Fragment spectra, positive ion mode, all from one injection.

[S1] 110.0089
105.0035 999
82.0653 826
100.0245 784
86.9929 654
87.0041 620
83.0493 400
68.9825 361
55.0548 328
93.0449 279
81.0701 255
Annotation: Reads as magnesium adduct ion (MgC3H4NO2+). RT 1.5 min.

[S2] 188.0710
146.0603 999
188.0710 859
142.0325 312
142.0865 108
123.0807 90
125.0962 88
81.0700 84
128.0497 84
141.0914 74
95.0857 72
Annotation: Tentative composition C11H10NO2+. RT 0.9 min.
Fragment ions: 188.0710 C11H10NO2+ (precursor); 146.0603 C9H8NO+ loss of C2H2O; 128.0497 C9H6N+ loss of C2H4O2

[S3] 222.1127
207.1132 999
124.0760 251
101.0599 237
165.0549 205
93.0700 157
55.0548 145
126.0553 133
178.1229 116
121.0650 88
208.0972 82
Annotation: Ion C12H16NO3+, likely [M+H]+ of C12H15NO3; structure open. RT 0.8 min.
Fragment ions: 208.0972 C11H14NO3+ loss of CH2; 178.1229 C11H16NO+ loss of CO2; 165.0549 C9H9O3+ loss of C3H7N; 126.0553 C6H8NO2+ loss of C6H8O; 124.0760 C7H10NO+ loss of C5H6O2; 121.0650 C8H9O+ loss of C4H7NO2; 101.0599 C5H9O2+ loss of C7H7NO; 93.0700 C7H9+ loss of C5H7NO3; 55.0548 C4H7+ loss of C8H9NO3

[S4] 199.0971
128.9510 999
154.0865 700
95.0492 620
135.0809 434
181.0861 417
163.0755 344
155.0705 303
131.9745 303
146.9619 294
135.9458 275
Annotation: Ion C10H15O4+, likely [M+H]+ of C10H14O4; structure open. RT 1.5 min.
Fragment ions: 181.0861 C10H13O3+ loss of H2O; 163.0755 C10H11O2+ loss of 2 H2O; 155.0705 C8H11O3+ loss of C2H4O; 135.0809 C9H11O+ loss of CH2O2 + H2O; 95.0492 C6H7O+ loss of C4H8O3

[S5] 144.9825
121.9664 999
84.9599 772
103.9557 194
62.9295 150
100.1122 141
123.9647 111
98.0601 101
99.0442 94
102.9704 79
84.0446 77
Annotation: Reads as inorganic or metal-containing ion. This scan alone may not settle the call. RT 1.3 min.

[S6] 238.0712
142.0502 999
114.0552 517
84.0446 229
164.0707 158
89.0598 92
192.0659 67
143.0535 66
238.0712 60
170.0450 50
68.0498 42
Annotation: Tentatively O=C(CN1C(=O)CCC1C(=O)O)c1ccco1 (C11H11NO5, [M+H]+). Class: Carboxylic acids and derivatives. RT 1.1 min.
Chance of each structure for C11H11NO5 [M+H]+: O=C(CN1C(=O)CCC1C(=O)O)c1ccco1, p=70%; not listed, p=30%
Fragment ions: 238.0712 C11H12NO5+ (precursor); 192.0659 C10H10NO3+ loss of CH2O2; 170.0450 C7H8NO4+ loss of C4H4O; 164.0707 C9H10NO2+ loss of C2H2O3; 142.0502 C6H8NO3+ loss of C5H4O2; 114.0552 C5H8NO2+ loss of C6H4O3; 84.0446 C4H6NO+ loss of C7H6O4; 68.0498 C4H6N+ loss of C7H6O5

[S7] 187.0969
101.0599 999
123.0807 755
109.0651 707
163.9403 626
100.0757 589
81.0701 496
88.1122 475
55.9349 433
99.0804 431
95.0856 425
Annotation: Precursor loses CH2O2 + H2O to 123.0807. Low-mass fragments fit 123.0807 C8H11O+, 109.0651 C7H9O+, 101.0599 C5H9O2+, 99.0804 C6H11O+, 95.0856 C7H11+, 81.0701 C6H9+. RT 1.6 min.

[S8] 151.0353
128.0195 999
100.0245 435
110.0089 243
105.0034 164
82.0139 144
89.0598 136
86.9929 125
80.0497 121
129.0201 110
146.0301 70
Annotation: Reads as magnesium adduct ion (MgC5H7N2O2+). RT 1.0 min.

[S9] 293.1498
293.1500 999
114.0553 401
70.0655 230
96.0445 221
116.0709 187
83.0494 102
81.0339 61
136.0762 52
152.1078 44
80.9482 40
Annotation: Tentative composition C15H21N2O4+. This scan alone may not settle the call. RT 1.6 min.
Fragment ions: 293.1500 C15H21N2O4+ (precursor); 152.1078 C9H14NO+ loss of C6H7NO3; 136.0762 C8H10NO+ loss of C7H11NO3; 116.0709 C5H10NO2+ loss of C10H11NO2; 114.0553 C5H8NO2+ loss of C10H13NO2; 96.0445 C5H6NO+ loss of C10H15NO3; 83.0494 C5H7O+; 81.0339 C5H5O+; 70.0655 C4H8N+

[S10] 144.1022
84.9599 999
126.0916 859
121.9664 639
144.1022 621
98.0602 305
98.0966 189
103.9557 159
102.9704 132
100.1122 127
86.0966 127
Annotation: Composition C7H14NO2+; not identified further. RT 0.6 min.

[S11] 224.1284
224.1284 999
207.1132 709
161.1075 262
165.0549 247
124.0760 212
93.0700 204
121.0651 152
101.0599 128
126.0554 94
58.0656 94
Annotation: Composition C12H18NO3+; not identified further. This scan alone may not settle the call. RT 1.2 min.
Fragment ions: 224.1284 C12H18NO3+ (precursor); 165.0549 C9H9O3+ loss of C3H9N; 126.0554 C6H8NO2+ loss of C6H10O; 124.0760 C7H10NO+ loss of C5H8O2; 121.0651 C8H9O+ loss of C4H9NO2; 101.0599 C5H9O2+ loss of C7H9NO; 93.0700 C7H9+ loss of C5H9NO3; 58.0656 C3H8N+ loss of C9H10O3

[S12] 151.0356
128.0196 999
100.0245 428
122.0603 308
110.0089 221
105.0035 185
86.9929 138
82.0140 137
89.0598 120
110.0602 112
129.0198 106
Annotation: Reads as magnesium adduct ion (MgC5H7N2O2+). RT 1.4 min.

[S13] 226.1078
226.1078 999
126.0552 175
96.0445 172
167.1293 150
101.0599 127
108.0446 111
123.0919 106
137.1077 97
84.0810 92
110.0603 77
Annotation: Ion C11H16NO4+, likely [M+H]+ of C11H15NO4; structure open. RT 0.3 min.
Fragment ions: 226.1078 C11H16NO4+ (precursor); 126.0552 C6H8NO2+ loss of C5H8O2; 110.0603 C6H8NO+ loss of C5H8O3; 108.0446 C6H6NO+ loss of C5H10O3; 101.0599 C5H9O2+ loss of C6H7NO2; 96.0445 C5H6NO+ loss of C6H10O3; 84.0810 C5H10N+ loss of C6H6O4

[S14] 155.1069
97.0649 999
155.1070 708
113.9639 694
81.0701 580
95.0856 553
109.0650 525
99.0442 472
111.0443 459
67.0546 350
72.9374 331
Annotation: Precursor loses C2H6O to 109.0650, C4H8 to 99.0442, C2H4O2 to 95.0856. Low-mass fragments fit 111.0443 C6H7O2+, 109.0650 C7H9O+, 99.0442 C5H7O2+, 97.0649 C6H9O+, 95.0856 C7H11+, 81.0701 C6H9+, 67.0546 C5H7+. RT 1.6 min.

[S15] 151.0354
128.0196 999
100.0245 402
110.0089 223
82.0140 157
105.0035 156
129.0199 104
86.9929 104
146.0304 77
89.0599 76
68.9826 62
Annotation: Reads as magnesium adduct ion (MgC5H7N2O2+). RT 0.1 min.

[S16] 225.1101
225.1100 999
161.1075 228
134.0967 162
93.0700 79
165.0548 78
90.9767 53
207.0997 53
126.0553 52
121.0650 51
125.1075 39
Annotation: Precursor loses H2O to 207.0997. Low-mass fragments fit 161.1075 C10H13N2+, 134.0967 C9H12N+. RT 1.5 min.

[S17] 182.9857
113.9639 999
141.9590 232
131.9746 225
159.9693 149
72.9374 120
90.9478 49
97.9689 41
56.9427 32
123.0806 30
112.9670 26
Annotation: Reads as inorganic or metal-containing ion. RT 1.1 min.

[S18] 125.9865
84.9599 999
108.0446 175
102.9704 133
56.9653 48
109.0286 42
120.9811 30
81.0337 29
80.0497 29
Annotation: Reads as calcium adduct ion (CaC3H4NO2+). RT 1.3 min.

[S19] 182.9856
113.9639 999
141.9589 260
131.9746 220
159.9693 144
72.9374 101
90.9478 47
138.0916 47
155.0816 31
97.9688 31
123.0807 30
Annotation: Reads as inorganic or metal-containing ion. RT 0.8 min.

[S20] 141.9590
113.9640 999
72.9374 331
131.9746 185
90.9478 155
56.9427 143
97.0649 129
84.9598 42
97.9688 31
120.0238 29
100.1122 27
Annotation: Reads as inorganic or metal-containing ion. RT 0.9 min.

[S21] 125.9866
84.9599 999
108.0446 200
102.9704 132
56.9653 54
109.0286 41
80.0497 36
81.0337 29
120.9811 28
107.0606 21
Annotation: Reads as calcium adduct ion (CaC3H4NO2+). RT 0.9 min.

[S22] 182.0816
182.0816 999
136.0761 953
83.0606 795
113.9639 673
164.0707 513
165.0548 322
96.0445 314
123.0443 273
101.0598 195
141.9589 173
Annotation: [M+H]+ of C9H11NO3; probably Tyrosine, NC(Cc1ccc(O)cc1)C(=O)O or a near isomer. RT 0.5 min.
Chance of each structure for C9H11NO3 [M+H]+: Tyrosine, NC(Cc1ccc(O)cc1)C(=O)O, p=47%; not listed, p=53%
Fragment ions: 182.0816 C9H12NO3+ (precursor); 165.0548 C9H9O3+ loss of NH3; 164.0707 C9H10NO2+ loss of H2O; 136.0761 C8H10NO+ loss of CH2O2; 123.0443 C7H7O2+ loss of C2H5NO; 101.0598 C5H9O2+ loss of C4H3NO; 96.0445 C5H6NO+ loss of C4H6O2

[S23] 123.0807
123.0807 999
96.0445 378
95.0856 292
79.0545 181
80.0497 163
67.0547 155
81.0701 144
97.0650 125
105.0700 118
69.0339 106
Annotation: Composition C8H11O+; not identified further. RT 1.3 min.
Fragment ions: 123.0807 C8H11O+ (precursor); 105.0700 C8H9+ loss of H2O; 97.0650 C6H9O+ loss of C2H2; 95.0856 C7H11+ loss of CO; 81.0701 C6H9+ loss of C2H2O; 79.0545 C6H7+ loss of C2H4O; 69.0339 C4H5O+ loss of C4H6; 67.0547 C5H7+ loss of C3H4O

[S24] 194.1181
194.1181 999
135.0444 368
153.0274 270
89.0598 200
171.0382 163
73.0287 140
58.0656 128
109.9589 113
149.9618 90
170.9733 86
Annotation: Tentative composition C11H16NO2+. RT 0.0 min.

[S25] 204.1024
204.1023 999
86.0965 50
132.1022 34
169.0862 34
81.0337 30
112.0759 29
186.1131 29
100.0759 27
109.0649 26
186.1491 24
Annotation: Tentative composition C12H14NO2+. RT 0.7 min.
Fragment ions: 204.1023 C12H14NO2+ (precursor); 112.0759 C6H10NO+ loss of C6H4O; 109.0649 C7H9O+ loss of C5H5NO; 100.0759 C5H10NO+ loss of C7H4O; 81.0337 C5H5O+ loss of C7H9NO

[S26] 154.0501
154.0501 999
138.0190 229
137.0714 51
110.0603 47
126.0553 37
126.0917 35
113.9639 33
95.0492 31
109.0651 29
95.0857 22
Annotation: Ion C7H8NO3+, likely [M+H]+ of C7H7NO3; structure open. RT 0.7 min.
Fragment ions: 154.0501 C7H8NO3+ (precursor); 138.0190 C6H4NO3+ loss of CH4; 126.0553 C6H8NO2+ loss of CO; 110.0603 C6H8NO+ loss of CO2; 95.0492 C6H7O+ loss of CHNO2

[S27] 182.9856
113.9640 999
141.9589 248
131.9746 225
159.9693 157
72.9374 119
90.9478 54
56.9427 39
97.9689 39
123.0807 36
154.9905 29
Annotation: Reads as inorganic or metal-containing ion. RT 1.3 min.

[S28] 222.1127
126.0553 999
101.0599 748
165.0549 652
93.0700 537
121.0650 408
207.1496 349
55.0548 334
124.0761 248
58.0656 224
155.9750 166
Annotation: Ion C12H16NO3+, likely [M+H]+ of C12H15NO3; structure open. RT 1.0 min.
Fragment ions: 165.0549 C9H9O3+ loss of C3H7N; 126.0553 C6H8NO2+ loss of C6H8O; 124.0761 C7H10NO+ loss of C5H6O2; 121.0650 C8H9O+ loss of C4H7NO2; 101.0599 C5H9O2+ loss of C7H7NO; 93.0700 C7H9+ loss of C5H7NO3; 58.0656 C3H8N+ loss of C9H8O3; 55.0548 C4H7+ loss of C8H9NO3

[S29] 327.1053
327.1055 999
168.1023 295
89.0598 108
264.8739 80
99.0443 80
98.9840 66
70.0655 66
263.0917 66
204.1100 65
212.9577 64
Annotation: Low-mass fragments fit 99.0443 C5H7O2+, 89.0598 C4H9O2+, 70.0655 C4H8N+. RT 1.4 min.

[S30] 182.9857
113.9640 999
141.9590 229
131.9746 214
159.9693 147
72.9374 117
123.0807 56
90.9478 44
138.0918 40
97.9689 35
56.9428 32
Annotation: Reads as inorganic or metal-containing ion. RT 1.5 min.

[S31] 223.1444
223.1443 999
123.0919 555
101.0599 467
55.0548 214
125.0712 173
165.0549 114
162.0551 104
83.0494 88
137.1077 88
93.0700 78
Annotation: Tentative composition C12H19N2O2+. RT 0.7 min.
Fragment ions: 223.1443 C12H19N2O2+ (precursor); 137.1077 C8H13N2+ loss of C4H6O2; 125.0712 C6H9N2O+ loss of C6H10O; 123.0919 C7H11N2+ loss of C5H8O2; 101.0599 C5H9O2+ loss of C7H10N2; 93.0700 C7H9+ loss of C5H10N2O2; 83.0494 C5H7O+ loss of C7H12N2O; 55.0548 C4H7+ loss of C8H12N2O2

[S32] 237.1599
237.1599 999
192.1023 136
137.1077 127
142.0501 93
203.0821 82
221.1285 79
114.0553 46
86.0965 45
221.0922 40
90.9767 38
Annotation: Tentative composition C13H21N2O2+. This scan alone may not settle the call. RT 1.3 min.
Fragment ions: 237.1599 C13H21N2O2+ (precursor); 221.1285 C12H17N2O2+ loss of CH4; 192.1023 C11H14NO2+ loss of C2H7N; 137.1077 C8H13N2+ loss of C5H8O2; 114.0553 C5H8NO2+ loss of C8H13N; 86.0965 C5H12N+ loss of C8H9NO2

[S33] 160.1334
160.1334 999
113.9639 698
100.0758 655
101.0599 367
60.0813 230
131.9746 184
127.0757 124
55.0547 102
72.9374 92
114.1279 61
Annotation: Composition C8H18NO2+; not identified further. RT 0.6 min.
Fragment ions: 160.1334 C8H18NO2+ (precursor); 114.1279 C7H16N+ loss of CH2O2; 101.0599 C5H9O2+ loss of C3H9N; 100.0758 C5H10NO+ loss of C3H8O; 60.0813 C3H10N+ loss of C5H8O2; 55.0547 C4H7+ loss of C4H11NO2

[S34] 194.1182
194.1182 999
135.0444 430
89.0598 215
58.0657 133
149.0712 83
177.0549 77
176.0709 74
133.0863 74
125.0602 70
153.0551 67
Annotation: Ion C11H16NO2+, likely [M+H]+ of C11H15NO2; structure open. RT 1.3 min.
Fragment ions: 194.1182 C11H16NO2+ (precursor); 135.0444 C8H7O2+ loss of C3H9N; 125.0602 C7H9O2+ loss of C4H7N; 58.0657 C3H8N+ loss of C8H8O2

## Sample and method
Organism: Homo sapiens
Acquired on: Q Exactive
Study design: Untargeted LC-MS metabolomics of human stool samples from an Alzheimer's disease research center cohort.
Material: stool
Dataset: U19 Stanford ADRC Samples
